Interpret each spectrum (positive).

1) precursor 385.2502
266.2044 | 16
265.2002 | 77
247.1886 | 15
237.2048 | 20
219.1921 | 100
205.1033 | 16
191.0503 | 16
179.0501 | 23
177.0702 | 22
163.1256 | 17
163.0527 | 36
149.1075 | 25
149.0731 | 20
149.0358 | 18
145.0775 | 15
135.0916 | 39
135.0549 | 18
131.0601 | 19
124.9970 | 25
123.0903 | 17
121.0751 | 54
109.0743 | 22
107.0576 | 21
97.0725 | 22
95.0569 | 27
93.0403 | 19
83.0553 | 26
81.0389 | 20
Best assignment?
Small ions: 149.1075 C9H13N2+, 135.0916 C8H11N2+, 131.0601 C8H7N2+. Retention 329 s.

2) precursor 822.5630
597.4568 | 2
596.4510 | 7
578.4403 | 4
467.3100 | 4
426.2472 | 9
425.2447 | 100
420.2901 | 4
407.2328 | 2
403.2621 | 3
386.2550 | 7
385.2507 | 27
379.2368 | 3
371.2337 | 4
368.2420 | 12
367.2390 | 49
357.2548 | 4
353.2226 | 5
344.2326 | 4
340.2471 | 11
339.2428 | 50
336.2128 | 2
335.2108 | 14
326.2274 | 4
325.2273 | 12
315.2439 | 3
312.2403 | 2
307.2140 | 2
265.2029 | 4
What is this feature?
Best ion formula, uncertain: C44H82NNaO9P+. This ion alone may not settle the call. Retention 331 s.

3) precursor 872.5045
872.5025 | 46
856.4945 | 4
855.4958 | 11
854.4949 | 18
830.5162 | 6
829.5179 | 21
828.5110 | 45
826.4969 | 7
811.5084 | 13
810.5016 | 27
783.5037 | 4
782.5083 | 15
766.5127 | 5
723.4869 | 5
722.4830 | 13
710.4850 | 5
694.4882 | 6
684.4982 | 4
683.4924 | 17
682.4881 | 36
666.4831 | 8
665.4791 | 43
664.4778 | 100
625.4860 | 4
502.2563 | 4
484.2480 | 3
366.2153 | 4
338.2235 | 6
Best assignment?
Losses from the precursor: H2O to 854.4949, CO2 to 828.5110. Retention 335 s.

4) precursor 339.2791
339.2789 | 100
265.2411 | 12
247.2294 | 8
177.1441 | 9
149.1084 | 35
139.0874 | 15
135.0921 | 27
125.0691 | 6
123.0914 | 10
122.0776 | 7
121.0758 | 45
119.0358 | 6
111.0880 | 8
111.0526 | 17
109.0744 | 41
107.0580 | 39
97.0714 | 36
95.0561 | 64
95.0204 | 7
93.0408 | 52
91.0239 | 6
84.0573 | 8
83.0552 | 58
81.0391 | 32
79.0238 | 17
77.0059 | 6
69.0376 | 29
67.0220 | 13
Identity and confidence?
Small ions: 139.0874 C7H11N2O+, 135.0921 C8H11N2+, 123.0914 C7H11N2+, 121.0758 C7H9N2+. Retention 364 s.

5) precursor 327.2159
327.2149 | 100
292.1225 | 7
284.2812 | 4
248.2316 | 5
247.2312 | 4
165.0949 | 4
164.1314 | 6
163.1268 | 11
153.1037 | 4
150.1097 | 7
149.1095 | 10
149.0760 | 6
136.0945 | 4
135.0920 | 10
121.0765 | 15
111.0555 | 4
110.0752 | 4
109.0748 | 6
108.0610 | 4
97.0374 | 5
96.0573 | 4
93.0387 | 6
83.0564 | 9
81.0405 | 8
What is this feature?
Small ions: 135.0920 C8H11N2+, 121.0765 C7H9N2+, 111.0555 C5H7N2O+. Retention 379 s.

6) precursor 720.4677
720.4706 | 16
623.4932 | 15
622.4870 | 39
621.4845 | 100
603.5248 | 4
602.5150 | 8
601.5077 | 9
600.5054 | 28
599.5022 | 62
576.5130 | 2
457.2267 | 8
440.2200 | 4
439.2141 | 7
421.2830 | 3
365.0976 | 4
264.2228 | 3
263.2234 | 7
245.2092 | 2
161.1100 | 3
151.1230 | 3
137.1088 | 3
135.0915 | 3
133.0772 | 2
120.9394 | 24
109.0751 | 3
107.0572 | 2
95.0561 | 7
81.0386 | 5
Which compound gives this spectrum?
Likely the lipid PA 36:4 (C39H69O8P, [M+Na]+). What was isolated is the M+1 isotope of that ion. Retention 384 s.

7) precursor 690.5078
687.4575 | 4
597.4866 | 26 C32H70O7P+
595.4830 | 3
577.5103 | 8
576.5057 | 39
575.5027 | 100
573.4901 | 4
435.1767 | 2
393.2350 | 3
365.0983 | 12
351.2466 | 3
313.2640 | 3
295.1791 | 2
264.2219 | 3
263.2199 | 7
239.2186 | 7
184.9615 | 2
154.9869 | 11
147.0920 | 3
135.0936 | 3
123.0909 | 7
121.0752 | 4
120.9396 | 5
119.0595 | 3
109.0731 | 7
107.0576 | 3
95.0571 | 9
85.0700 | 4
Identity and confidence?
Best ion formula, uncertain: C37H73NO8P+. Class: Glycerophospholipids. Retention 469 s.

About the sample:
Source given for the study: Several mushrooms species
Instrument: impact HD
Setting: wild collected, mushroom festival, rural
Extract: methanol
Material: mushroom fruiting body tissue
Study: Mount Pisgah Mushrooms 2019 Samples
Keywords: Mushrooms, Mount Pisgah
Repository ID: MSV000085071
